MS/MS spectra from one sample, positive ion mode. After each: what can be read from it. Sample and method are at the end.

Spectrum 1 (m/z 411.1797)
> 50 % at m/z 216.1231 [C10H18NO4+] / 327.1374 [C15H23N2O4S+ loss of CH8O4] / 150.0938 / 198.1125 [C10H16NO3+] / 375.1578 [C16H27N2O6S+ loss of 2 H2O] / 249.1272 [C10H21N2O3S+] / 357.1499 [C16H25N2O5S+ loss of 3 H2O].
20–50 % at m/z 217.1250 / 150.0584 [C5H12NO2S+] / 182.1187 [C10H16NO2+].
C16H31N2O8S+; most likely C16H30N2O8S as [M+H]+. No structure assigned. This scan alone may not settle the call. It comes off at 1.3 min.
Possible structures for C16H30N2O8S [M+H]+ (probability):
- 8% CSCCC(NC(=O)C(NCC(=O)C(O)C(O)C(O)CO)C(C)C)C(=O)O (in silico)
- 3% CSCCC(NC(=O)C(NCC1(O)OCC(O)C(O)C1O)C(C)C)C(=O)O (in silico)
- 89% not listed

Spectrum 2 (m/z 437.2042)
> 50 % at m/z 280.1190 [C14H18NO5+] / 203.1028 [C8H15N2O4+] / 136.0749.
20–50 % at m/z 405.1609 / 357.1418 [C14H21N4O7+ loss of C6H8] / 354.1801 / 116.0702 [C5H10NO2+] / 207.1129 [C11H15N2O2+] / 147.0448 [C9H7O2+].
5–20 % at m/z 120.0815 [C8H10N+].
C20H29N4O7+; most likely C20H28N4O7 as [M+H]+. No structure assigned. It comes off at 1.4 min.

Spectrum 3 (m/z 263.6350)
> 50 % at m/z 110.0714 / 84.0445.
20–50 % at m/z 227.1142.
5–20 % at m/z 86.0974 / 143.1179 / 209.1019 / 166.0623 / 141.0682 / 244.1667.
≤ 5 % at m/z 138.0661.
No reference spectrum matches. No formula scored well. It comes off at 1.5 min.

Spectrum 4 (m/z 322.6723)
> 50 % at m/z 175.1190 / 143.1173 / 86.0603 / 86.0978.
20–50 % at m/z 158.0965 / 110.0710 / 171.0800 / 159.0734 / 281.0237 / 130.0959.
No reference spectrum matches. No formula scored well. Low-mass fragments fit 110.0710 C5H8N3+, 86.0603 C4H8NO+. Commonly read as 110.0710 (histidine immonium), though other structures fit. It comes off at 1.4 min.

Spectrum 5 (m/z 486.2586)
> 50 % at m/z 245.1124 [C10H17N2O5+].
20–50 % at m/z 131.1190 [C6H15N2O+] / 246.1156 / 129.1055 / 148.0589 / 86.0969 [C5H12N+].
5–20 % at m/z 258.1109 / 101.0695 / 242.1481 / 120.0805 [C8H10N+].
Ion formula probably C21H36N5O8+. This scan alone may not settle the call. It comes off at 1.7 min.

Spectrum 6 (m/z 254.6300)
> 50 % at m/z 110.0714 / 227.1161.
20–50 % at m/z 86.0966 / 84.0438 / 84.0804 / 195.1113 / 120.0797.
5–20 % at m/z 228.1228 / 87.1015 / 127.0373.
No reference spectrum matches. No formula scored well. It comes off at 1.5 min.

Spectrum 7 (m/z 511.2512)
> 50 % at m/z 127.0866 [C6H11N2O+] / 155.0823 [C7H11N2O2+] / 187.1087 [C8H15N2O3+].
20–50 % at m/z 357.1767 [C15H25N4O6+] / 454.2289 [C20H32N5O7+ loss of C2H3NO] / 230.1393.
5–20 % at m/z 250.1198 [C12H16N3O3+] / 511.2570 [C22H35N6O8+ precursor] / 268.1325 [C17H18NO2+] / 244.1282.
Tentatively CC(NC(=O)C1CCCN1C(=O)CNC(=O)C1CC(O)CN1C(=O)C1CCCN1C(=O)CN)C(=O)O or a related isomer (C22H34N6O8, [M+H]+). Likely class: Polypeptides. It comes off at 1.2 min.
Possible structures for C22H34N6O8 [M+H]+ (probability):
- 68% CC(NC(=O)C1CCCN1C(=O)CNC(=O)C1CC(O)CN1C(=O)C1CCCN1C(=O)CN)C(=O)O
- 32% not listed

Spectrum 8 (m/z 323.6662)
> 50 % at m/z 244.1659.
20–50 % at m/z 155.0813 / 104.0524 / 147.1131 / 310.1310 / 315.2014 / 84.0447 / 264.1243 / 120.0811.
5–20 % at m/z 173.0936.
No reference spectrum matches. No formula scored well. Low-mass fragments fit 120.0811 C8H10N+, 84.0447 C4H6NO+. Commonly read as 120.0811 (phenylalanine immonium), 84.0447 (glutamate or glutamine fragment), though other structures fit. It comes off at 1.1 min.

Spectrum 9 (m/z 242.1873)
> 50 % at m/z 225.1594 [C12H21N2O2+ loss of NH3] / 141.1023 [C7H13N2O+] / 152.1441 [C10H18N+ loss of C2H6N2O2].
20–50 % at m/z 84.0808 [C5H10N+] / 197.1686 / 226.1608 / 85.0399 [C3H5N2O+] / 113.1065 [C6H13N2+] / 110.0718 [C5H8N3+] / 86.0955.
Composition C12H24N3O2+; not identified further. This scan alone may not settle the call. It comes off at 1.3 min.
Possible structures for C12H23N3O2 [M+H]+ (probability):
- 12% 3-(4-aminobutyl)-6-(2-methylpropyl)piperazine-2,5-dione, CC(C)CC1NC(=O)C(CCCCN)NC1=O
- 88% not listed

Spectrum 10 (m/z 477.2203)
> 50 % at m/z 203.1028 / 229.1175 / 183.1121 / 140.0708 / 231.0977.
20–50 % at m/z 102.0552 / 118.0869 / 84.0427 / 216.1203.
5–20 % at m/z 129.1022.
Likely magnesium adduct ion: MgC15H39N3O10S+. It comes off at 1.4 min.

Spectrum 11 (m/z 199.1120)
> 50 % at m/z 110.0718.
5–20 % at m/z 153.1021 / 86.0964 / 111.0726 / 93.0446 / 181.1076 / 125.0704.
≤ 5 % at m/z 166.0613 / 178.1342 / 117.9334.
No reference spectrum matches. No formula scored well. It comes off at 1.0 min.

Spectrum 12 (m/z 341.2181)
> 50 % at m/z 244.1654 [C11H22N3O3+ loss of C5H7NO] / 129.1027 [C6H13N2O+] / 147.1119 / 84.0810 [C5H10N+].
20–50 % at m/z 110.0730 / 245.1715 / 141.1031 [C7H13N2O+] / 86.0969 [C5H12N+] / 130.0881 / 114.0641.
C16H29N4O4+; most likely C16H28N4O4 as [M+H]+. No structure assigned. It comes off at 1.0 min.
Possible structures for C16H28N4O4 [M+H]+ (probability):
- 34% prolylprolyllysine, NCCCCC(NC(=O)C1CCCN1C(=O)C1CCCN1)C(=O)O
- 66% not listed

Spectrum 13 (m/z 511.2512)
> 50 % at m/z 127.0866 [C6H11N2O+] / 155.0818 [C7H11N2O2+].
20–50 % at m/z 230.1378 / 187.1069.
5–20 % at m/z 511.2528 [C22H35N6O8+ precursor] / 357.1777 [C15H25N4O6+] / 268.1341 [C17H18NO2+] / 244.1281 / 358.1795 / 454.2325 [C20H32N5O7+ loss of C2H3NO].
Tentatively CC(NC(=O)C1CCCN1C(=O)CNC(=O)C1CC(O)CN1C(=O)C1CCCN1C(=O)CN)C(=O)O or a related isomer (C22H34N6O8, [M+H]+). It comes off at 1.2 min.
Possible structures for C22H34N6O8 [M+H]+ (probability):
- 67% CC(NC(=O)C1CCCN1C(=O)CNC(=O)C1CC(O)CN1C(=O)C1CCCN1C(=O)CN)C(=O)O
- 33% not listed

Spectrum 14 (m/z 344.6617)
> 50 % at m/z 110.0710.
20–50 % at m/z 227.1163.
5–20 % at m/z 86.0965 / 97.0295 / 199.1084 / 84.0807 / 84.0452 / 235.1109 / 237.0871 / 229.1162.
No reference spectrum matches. No formula scored well. Low-mass fragments fit 110.0710 C5H8N3+, 86.0965 C5H12N+, 84.0807 C5H10N+, 84.0452 C4H6NO+. Commonly read as 110.0710 (histidine immonium), 86.0965 (leucine or isoleucine immonium), though other structures fit. It comes off at 1.7 min.

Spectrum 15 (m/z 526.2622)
> 50 % at m/z 110.0716 [C5H8N3+] / 227.1135.
20–50 % at m/z 86.0960 [C5H12N+] / 526.2618.
5–20 % at m/z 209.1039 [C9H13N4O2+] / 508.2454 / 437.2144 [C19H29N6O6+ loss of C3H7NO2] / 228.1174 / 169.0602 [C7H9N2O3+] / 187.1117 [C13H15O+].
Tentatively CC(C)CC(NC(=O)CNC(=O)C(N)CCC(=O)O)C(=O)NC(Cc1cnc[nH]1)C(=O)NC(C)C(=O)O or a related isomer (C22H35N7O8, [M+H]+). Likely class: Polypeptides. It comes off at 1.5 min.
Possible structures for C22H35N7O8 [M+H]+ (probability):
- 12% CC(C)CC(NC(=O)CNC(=O)C(N)CCC(=O)O)C(=O)NC(Cc1cnc[nH]1)C(=O)NC(C)C(=O)O
- 88% not listed

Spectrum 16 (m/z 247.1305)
> 50 % at m/z 86.0967 [C5H12N+] / 116.0704 [C5H10NO2+].
20–50 % at m/z 104.0530.
5–20 % at m/z 132.1033 / 201.1244 [C9H17N2O3+ loss of CH2O2] / 125.0678 / 155.1206 / 84.0813 [C5H10N+] / 171.0784 / 106.0484.
C10H19N2O5+; most likely C10H18N2O5 as [M+H]+. No structure assigned. Likely class: Carboxylic acids and derivatives. This scan alone may not settle the call. It comes off at 1.6 min.
Possible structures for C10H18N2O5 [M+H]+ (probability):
- 7% aspartylleucine, CC(C)CC(NC(=O)C(N)CC(=O)O)C(=O)O
- 5% Leu-Asp, CC(C)CC(N)C(=O)NC(CC(=O)O)C(=O)O
- 3% beta-Aspartylleucine, CC(C)CC(NC(=O)CC(N)C(=O)O)C(=O)O
- 85% not listed

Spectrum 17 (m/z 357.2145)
> 50 % at m/z 189.0881 [C7H13N2O4+] / 129.1026 [C6H13N2O+] / 244.1286 [C10H18N3O4+] / 147.0767 [C5H11N2O3+].
20–50 % at m/z 86.0970 [C5H12N+] / 84.0817 [C5H10N+] / 86.0601 [C4H8NO+] / 240.1329 / 183.1494 [C10H19N2O+].
5–20 % at m/z 130.0513.
C16H29N4O5+; most likely C16H28N4O5 as [M+H]+. No structure assigned. This scan alone may not settle the call. It comes off at 1.5 min.
Possible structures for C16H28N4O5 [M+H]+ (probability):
- 28% Ile-Pro-Gln, CCC(C)C(N)C(=O)N1CCCC1C(=O)NC(CCC(N)=O)C(=O)O
- 14% Leu-Pro-Gln, CC(C)CC(N)C(=O)N1CCCC1C(=O)NC(CCC(N)=O)C(=O)O
- 58% not listed

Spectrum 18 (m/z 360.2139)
> 50 % at m/z 86.0967 [C5H12N+] / 185.1648 [C10H21N2O+].
20–50 % at m/z 130.0499 [C5H8NO3+] / 147.0771 [C5H11N2O3+] / 244.1262 / 148.0616 [C5H10NO4+].
5–20 % at m/z 87.0990 / 247.1262 / 84.0803 [C5H10N+] / 129.1057.
Tentatively Leu-Val-Glu, CC(C)CC(N)C(=O)NC(C(=O)NC(CCC(=O)O)C(=O)O)C(C)C or a related isomer (C16H29N3O6, [M+H]+). It comes off at 1.6 min.
Possible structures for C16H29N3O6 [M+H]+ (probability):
- 29% Leu-Val-Glu, CC(C)CC(N)C(=O)NC(C(=O)NC(CCC(=O)O)C(=O)O)C(C)C
- 13% Ile-Val-Glu, CCC(C)C(N)C(=O)NC(C(=O)NC(CCC(=O)O)C(=O)O)C(C)C
- 58% not listed

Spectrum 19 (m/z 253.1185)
> 50 % at m/z 120.0805 [C8H10N+] / 110.0718.
20–50 % at m/z 84.0449 [C4H6NO+].
5–20 % at m/z 86.0974 [C5H12N+] / 84.0825 / 121.0852 / 166.0853 / 178.1319 / 223.1574 / 156.0783.
Tentatively Ser-phe, NC(CO)C(=O)NC(Cc1ccccc1)C(=O)O or a related isomer (C12H16N2O4, [M+H]+). Likely class: Carboxylic acids and derivatives. It comes off at 1.6 min.
Possible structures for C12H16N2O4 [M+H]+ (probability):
- 27% Ser-phe, NC(CO)C(=O)NC(Cc1ccccc1)C(=O)O
- 5% H-Phe-Ser-OH, NC(Cc1ccccc1)C(=O)NC(CO)C(=O)O
- 68% not listed

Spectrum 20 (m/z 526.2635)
> 50 % at m/z 110.0719 [C5H8N3+] / 227.1143 [C9H15N4O3+].
20–50 % at m/z 217.1185 [C9H17N2O4+] / 526.2640 [C22H36N7O8+ precursor] / 209.1034 / 86.0972 [C5H12N+] / 437.2177 / 440.2046 / 187.0703 [C5H9N5O3+•].
5–20 % at m/z 230.1389.
Ion formula probably C22H36N7O8+. This scan alone may not settle the call. It comes off at 1.5 min.

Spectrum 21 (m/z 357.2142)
> 50 % at m/z 244.1305 [C10H18N3O4+] / 147.0767 [C5H11N2O3+].
20–50 % at m/z 86.0971 [C5H12N+].
5–20 % at m/z 130.0497 [C5H8NO3+] / 245.1322 / 129.1050 / 227.1060 / 84.0447 [C4H6NO+] / 185.1640 [C10H21N2O+] / 148.0604 [C5H10NO4+].
Tentatively Ile-Pro-Gln, CCC(C)C(N)C(=O)N1CCCC1C(=O)NC(CCC(N)=O)C(=O)O or a related isomer (C16H28N4O5, [M+H]+). It comes off at 1.6 min.
Possible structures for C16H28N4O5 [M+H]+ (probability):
- 38% Ile-Pro-Gln, CCC(C)C(N)C(=O)N1CCCC1C(=O)NC(CCC(N)=O)C(=O)O
- 20% Leu-Pro-Gln, CC(C)CC(N)C(=O)N1CCCC1C(=O)NC(CCC(N)=O)C(=O)O
- 42% not listed

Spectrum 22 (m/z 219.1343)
> 50 % at m/z 86.0970 [C5H12N+].
20–50 % at m/z 132.1036.
5–20 % at m/z 173.1292 [C8H17N2O2+ loss of CH2O2] / 110.0719.
≤ 5 % at m/z 87.1004 / 128.1068 [C7H14NO+ loss of C2H5NO3] / 130.0524 / 87.0567 / 168.0205 / 156.0768.
C9H19N2O4+; most likely C9H18N2O4 as [M+H]+. No structure assigned. Likely class: Carboxylic acids and derivatives. This scan alone may not settle the call. It comes off at 1.1 min.
Possible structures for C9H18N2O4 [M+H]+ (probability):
- 13% Serylleucine, CC(C)CC(NC(=O)C(N)CO)C(=O)O
- 3% CC(C)CC(NC(=O)C(O)CN)C(=O)O
- 3% Ser-Ile, CCC(C)C(NC(=O)C(N)CO)C(=O)O
- 81% not listed

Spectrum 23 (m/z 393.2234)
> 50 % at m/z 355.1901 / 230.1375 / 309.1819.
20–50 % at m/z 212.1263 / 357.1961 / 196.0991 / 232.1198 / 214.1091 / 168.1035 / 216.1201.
Ion formula probably C17H33N2O8+. This scan alone may not settle the call. It comes off at 1.7 min.

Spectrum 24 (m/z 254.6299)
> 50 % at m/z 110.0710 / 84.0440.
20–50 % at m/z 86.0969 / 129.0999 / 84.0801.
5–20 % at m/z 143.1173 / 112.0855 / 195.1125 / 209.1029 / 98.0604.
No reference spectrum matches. No formula scored well. It comes off at 1.5 min.

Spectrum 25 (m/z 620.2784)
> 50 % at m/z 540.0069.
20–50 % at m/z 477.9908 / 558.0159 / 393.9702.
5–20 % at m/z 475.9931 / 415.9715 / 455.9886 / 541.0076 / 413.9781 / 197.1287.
Composition C25H42N5O13+; not identified further. This scan alone may not settle the call. Some main peaks are unassigned, so the spectrum may be mixed. It comes off at 1.6 min.

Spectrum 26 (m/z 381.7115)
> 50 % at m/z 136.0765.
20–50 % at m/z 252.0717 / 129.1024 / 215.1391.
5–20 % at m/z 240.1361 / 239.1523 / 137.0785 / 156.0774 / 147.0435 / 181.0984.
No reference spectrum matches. No formula scored well. Low-mass fragments fit 136.0765 C8H10NO+. Commonly read as 136.0765 (tyrosine immonium), though other structures fit. It comes off at 1.7 min.

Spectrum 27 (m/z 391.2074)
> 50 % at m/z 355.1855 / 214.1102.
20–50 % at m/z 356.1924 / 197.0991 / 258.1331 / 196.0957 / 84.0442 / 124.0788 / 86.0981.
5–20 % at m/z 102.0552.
Ion formula probably C17H31N2O8+. This scan alone may not settle the call. It comes off at 1.7 min.

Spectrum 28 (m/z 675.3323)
> 50 % at m/z 675.3292 [C27H47N8O12+ precursor].
5–20 % at m/z 658.3109 / 241.1287 / 528.2714 / 269.1250.
≤ 5 % at m/z 483.2624 / 157.1095 [C6H13N4O+] / 546.2842 / 515.7426 / 547.2797.
C27H47N8O12+; most likely C27H46N8O12 as [M+H]+. No structure assigned. This scan alone may not settle the call. It comes off at 1.4 min.
Possible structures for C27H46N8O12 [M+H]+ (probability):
- 12% CC(C)CC(NC(=O)C(CCC(=O)O)NC(=O)C(N)CCCN=C(N)N)C(=O)NC(CCC(=O)O)C(=O)NC(CCC(=O)O)C(=O)O
- 3% CCC(C)C(NC(=O)C(CCC(=O)O)NC(=O)C(N)CCCNC(=N)N)C(=O)NC(CCC(=O)O)C(=O)NC(CCC(=O)O)C(=O)O (in silico)
- 85% not listed

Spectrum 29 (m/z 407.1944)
> 50 % at m/z 244.1298 [C10H18N3O4+] / 147.0755.
20–50 % at m/z 129.1033 [C6H13N2O+] / 136.0749 / 110.0706 [C5H8N3+] / 150.0900 [C7H10N4+•] / 320.1982 [C17H26N3O3+ loss of C2HNO3] / 212.0923 [C10H14NO4+] / 195.1472 / 166.0836.
Ion formula probably C19H27N4O6+. This scan alone may not settle the call. It comes off at 1.3 min.
Possible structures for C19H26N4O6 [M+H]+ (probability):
- 20% Tyr-Pro-Gln, NC(=O)CCC(NC(=O)C1CCCN1C(=O)C(N)Cc1ccc(O)cc1)C(=O)O
- 3% CC(NC(=O)C1CCCN1C(=O)C(N)Cc1ccc(O)cc1)C(=O)NCC(=O)O (in silico)
- 77% not listed

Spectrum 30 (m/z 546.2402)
> 50 % at m/z 332.1434.
20–50 % at m/z 235.0951 [C11H13N3O3+•] / 185.0917 [C8H13N2O3+] / 187.1086 [C8H15N2O3+] / 157.0978 [C7H13N2O2+] / 333.1556.
5–20 % at m/z 127.0890 / 167.0800 / 155.0789 / 215.1015.
Ion formula probably C22H36N5O11+. This scan alone may not settle the call. It comes off at 1.7 min.

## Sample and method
Source given for the study: multiple bacteria species
Mass spectrometer: maXis
Method: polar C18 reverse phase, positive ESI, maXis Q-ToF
Strain: Clostridiales bacterium 4_1_37FAA
Material: bacterial culture
Medium: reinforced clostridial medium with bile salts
Time: 72 h anaerobic incubation
Extract: methanol
Study: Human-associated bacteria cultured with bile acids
